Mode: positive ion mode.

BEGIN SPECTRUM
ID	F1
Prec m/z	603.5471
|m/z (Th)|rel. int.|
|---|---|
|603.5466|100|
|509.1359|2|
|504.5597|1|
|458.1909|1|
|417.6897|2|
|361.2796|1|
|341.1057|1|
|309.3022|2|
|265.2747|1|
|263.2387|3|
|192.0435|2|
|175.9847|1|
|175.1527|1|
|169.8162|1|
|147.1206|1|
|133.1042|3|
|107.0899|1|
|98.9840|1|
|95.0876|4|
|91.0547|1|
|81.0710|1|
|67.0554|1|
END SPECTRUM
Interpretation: No confident match or formula. tR 742 s. CE 15.

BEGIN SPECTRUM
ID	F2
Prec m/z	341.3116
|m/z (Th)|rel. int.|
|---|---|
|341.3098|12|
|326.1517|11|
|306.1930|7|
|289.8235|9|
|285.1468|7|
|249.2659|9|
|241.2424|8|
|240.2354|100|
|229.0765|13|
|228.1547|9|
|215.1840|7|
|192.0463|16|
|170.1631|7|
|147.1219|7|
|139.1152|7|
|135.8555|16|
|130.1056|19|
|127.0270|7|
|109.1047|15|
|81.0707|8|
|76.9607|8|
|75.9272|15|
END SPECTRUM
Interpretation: No annotation. tR 744 s. CE 15.

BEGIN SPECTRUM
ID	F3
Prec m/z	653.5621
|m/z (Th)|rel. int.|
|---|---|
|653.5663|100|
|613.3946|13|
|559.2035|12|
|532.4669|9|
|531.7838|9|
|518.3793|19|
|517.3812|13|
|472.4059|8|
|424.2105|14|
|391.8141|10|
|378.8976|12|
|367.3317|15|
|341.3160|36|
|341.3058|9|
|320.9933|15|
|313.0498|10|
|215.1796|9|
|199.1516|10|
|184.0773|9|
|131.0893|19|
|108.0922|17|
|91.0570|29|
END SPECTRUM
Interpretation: Best ion formula, uncertain: C42H78KO2+. This ion alone may not settle the call. tR 744 s. CE 15.

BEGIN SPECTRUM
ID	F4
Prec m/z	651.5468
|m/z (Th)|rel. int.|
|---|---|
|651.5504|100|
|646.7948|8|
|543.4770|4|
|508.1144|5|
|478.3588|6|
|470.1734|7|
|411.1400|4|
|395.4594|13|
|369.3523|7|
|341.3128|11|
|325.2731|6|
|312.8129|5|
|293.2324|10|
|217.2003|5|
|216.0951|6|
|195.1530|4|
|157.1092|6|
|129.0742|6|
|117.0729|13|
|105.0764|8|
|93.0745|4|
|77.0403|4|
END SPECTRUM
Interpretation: The ion is C42H76KO2+. This ion alone may not settle the call. tR 746 s. CE 15.

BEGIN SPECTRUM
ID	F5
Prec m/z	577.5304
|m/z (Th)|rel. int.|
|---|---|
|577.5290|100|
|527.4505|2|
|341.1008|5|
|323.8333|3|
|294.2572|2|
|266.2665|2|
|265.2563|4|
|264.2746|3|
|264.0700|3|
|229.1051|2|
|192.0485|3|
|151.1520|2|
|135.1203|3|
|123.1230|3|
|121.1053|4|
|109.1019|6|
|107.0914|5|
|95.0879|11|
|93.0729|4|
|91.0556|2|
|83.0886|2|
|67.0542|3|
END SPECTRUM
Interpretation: No annotation. tR 750 s. CE 15.

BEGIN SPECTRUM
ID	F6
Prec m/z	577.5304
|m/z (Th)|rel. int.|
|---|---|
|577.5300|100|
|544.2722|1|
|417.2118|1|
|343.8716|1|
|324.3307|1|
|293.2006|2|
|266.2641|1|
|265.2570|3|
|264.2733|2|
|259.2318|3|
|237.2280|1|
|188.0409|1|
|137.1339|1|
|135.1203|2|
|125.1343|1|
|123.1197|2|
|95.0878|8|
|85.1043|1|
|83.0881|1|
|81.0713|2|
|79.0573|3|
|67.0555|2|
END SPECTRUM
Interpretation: No annotation. tR 750 s. CE 15.

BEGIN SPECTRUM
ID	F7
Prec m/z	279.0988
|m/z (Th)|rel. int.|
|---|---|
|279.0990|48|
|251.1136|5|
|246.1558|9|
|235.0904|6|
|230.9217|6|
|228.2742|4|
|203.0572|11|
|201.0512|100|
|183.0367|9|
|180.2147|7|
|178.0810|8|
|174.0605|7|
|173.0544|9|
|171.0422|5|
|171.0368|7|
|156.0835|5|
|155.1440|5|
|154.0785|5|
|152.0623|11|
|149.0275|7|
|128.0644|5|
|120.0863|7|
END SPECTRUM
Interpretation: Neutral losses: C6H6 to 201.0512. tR 751 s. CE 15.

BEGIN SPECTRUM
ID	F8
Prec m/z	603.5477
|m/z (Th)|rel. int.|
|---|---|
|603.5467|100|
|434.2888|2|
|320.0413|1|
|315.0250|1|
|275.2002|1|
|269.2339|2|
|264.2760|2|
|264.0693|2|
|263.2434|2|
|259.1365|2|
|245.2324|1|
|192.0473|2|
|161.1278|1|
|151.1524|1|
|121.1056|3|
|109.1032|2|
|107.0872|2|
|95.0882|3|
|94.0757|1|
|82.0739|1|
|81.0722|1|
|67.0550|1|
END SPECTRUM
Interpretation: No confident match or formula. tR 752 s. CE 15.

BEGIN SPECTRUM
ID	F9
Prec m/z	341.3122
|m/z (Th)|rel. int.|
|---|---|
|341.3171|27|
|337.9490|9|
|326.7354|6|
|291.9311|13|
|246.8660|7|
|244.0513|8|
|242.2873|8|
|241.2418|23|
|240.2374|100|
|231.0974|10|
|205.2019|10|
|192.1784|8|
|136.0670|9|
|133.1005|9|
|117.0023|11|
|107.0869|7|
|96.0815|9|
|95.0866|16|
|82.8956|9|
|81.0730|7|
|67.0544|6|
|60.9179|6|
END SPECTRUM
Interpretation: No confident match or formula. tR 754 s. CE 15.

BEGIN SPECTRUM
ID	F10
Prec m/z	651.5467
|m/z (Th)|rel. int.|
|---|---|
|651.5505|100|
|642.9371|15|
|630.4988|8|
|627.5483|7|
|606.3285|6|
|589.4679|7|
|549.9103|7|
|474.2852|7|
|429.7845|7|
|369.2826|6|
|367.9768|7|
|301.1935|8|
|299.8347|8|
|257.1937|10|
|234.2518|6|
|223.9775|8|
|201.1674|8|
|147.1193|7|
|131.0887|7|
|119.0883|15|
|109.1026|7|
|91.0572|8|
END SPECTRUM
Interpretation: The ion is C42H76KO2+. This ion alone may not settle the call. tR 756 s. CE 15.

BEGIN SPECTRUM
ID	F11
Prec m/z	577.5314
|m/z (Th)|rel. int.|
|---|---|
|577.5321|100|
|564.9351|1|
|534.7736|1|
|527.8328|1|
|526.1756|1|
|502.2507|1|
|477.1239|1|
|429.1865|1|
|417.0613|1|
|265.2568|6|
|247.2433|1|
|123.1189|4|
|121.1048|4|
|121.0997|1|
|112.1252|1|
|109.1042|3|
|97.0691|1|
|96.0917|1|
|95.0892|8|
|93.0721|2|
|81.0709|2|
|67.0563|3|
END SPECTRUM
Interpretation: Unknown. tR 761 s. CE 15.

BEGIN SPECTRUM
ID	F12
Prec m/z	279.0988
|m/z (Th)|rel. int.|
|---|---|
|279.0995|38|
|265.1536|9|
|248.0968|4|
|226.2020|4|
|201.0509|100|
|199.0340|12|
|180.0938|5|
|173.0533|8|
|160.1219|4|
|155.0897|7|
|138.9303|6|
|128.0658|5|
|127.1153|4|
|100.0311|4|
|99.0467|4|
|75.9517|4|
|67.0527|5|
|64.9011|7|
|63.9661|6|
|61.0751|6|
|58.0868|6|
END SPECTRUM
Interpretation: Neutral losses: C6H6 to 201.0509. tR 761 s. CE 15.

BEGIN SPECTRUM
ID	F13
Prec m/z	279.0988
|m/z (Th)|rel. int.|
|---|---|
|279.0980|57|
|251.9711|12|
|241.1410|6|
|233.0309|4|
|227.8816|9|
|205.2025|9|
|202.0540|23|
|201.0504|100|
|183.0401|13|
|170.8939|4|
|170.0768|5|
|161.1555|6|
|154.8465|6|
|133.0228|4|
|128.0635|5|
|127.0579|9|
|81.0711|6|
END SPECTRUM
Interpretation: Neutral losses: C6H6 to 201.0504. tR 761 s. CE 15.

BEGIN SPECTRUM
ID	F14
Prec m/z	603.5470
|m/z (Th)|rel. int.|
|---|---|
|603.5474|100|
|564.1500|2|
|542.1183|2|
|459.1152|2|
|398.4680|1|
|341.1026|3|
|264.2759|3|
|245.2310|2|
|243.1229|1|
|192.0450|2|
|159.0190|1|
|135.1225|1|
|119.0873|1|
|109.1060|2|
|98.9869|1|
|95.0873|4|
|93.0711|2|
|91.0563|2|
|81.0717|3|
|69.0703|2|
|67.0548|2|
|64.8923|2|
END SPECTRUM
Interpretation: Unknown. tR 762 s. CE 15.

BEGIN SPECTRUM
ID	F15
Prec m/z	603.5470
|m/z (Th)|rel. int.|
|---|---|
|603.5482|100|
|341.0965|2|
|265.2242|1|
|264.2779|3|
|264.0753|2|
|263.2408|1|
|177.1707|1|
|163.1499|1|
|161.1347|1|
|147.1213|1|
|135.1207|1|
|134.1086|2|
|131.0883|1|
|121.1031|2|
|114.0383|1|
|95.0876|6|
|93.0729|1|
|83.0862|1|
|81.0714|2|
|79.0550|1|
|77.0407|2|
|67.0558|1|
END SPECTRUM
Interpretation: Not annotated. tR 762 s. CE 15.

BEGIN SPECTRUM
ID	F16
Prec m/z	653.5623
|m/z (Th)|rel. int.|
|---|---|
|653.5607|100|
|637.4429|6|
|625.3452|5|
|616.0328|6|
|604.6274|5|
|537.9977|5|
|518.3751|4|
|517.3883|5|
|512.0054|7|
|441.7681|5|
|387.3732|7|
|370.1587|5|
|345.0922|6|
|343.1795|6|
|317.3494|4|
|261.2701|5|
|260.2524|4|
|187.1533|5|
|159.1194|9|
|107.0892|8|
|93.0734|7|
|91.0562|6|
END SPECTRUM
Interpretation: The ion is C42H78KO2+. This ion alone may not settle the call. tR 763 s. CE 15.

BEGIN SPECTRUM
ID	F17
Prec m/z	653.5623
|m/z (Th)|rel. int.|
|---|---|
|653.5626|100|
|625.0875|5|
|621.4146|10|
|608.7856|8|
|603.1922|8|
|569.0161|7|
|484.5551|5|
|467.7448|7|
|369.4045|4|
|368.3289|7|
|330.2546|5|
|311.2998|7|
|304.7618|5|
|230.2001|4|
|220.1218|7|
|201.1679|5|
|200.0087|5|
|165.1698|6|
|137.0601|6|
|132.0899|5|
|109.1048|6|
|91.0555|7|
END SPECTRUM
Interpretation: The ion is C42H78KO2+. This ion alone may not settle the call. tR 763 s. CE 15.

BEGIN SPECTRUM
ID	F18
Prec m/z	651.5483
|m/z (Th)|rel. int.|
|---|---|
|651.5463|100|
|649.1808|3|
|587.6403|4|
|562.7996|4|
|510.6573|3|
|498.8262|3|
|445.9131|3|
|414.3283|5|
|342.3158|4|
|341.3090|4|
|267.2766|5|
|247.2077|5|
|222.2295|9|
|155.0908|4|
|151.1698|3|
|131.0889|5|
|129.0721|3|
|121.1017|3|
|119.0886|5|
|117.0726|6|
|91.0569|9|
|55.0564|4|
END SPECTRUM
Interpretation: Best ion formula, uncertain: C42H76KO2+. This ion alone may not settle the call. tR 766 s. CE 15.

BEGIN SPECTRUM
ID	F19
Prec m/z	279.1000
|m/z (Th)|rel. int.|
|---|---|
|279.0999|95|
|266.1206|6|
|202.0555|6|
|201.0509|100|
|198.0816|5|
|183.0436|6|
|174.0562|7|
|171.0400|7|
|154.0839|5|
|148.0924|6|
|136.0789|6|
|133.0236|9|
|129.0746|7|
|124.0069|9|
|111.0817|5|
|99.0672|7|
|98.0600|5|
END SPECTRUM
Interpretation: Tentative formulas, best first: C10H19N2O5S+, score 0.17. Neutral losses: C6H6 to 201.0509. tR 773 s. CE 15.

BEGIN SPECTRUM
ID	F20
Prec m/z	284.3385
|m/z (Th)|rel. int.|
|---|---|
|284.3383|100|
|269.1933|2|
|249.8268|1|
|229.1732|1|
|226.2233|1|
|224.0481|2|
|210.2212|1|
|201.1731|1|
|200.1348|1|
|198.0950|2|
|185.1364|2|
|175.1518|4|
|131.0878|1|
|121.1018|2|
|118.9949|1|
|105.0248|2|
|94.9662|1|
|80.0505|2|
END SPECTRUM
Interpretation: Not annotated. tR 774 s. CE 15.

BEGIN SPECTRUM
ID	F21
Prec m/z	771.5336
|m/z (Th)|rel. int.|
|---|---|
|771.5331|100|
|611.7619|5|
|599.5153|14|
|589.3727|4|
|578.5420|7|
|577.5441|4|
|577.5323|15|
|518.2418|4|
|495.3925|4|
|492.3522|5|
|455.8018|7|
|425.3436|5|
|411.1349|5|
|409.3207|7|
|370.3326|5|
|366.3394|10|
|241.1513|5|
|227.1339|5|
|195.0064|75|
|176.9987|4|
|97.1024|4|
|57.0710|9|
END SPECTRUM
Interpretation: Unknown. tR 774 s. CE 15.

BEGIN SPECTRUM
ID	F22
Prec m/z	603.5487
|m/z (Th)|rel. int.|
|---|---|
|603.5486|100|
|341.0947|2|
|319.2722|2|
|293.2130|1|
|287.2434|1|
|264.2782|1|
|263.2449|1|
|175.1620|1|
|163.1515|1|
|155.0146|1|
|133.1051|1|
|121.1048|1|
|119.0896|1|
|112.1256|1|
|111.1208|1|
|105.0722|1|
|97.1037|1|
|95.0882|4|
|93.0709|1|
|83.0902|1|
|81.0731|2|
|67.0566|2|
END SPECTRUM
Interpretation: No annotation. tR 774 s. CE 15.

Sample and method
Acquired on: Waters SYNAPT G2-S
